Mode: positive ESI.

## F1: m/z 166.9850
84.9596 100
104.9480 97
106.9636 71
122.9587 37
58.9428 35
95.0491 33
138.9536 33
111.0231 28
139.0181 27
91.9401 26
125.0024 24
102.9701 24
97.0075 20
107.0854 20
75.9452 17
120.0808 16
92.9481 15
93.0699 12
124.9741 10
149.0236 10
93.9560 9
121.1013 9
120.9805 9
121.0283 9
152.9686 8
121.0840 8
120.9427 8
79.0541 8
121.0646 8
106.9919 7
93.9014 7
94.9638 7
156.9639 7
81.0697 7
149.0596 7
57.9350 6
Likely nickel adduct ion: NiC3H9O4+. Observed at 3.1 min.

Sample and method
Acquired on: Q Exactive
Sample: run type: blank
Project: BAAT knockout mouse metabolome
Repository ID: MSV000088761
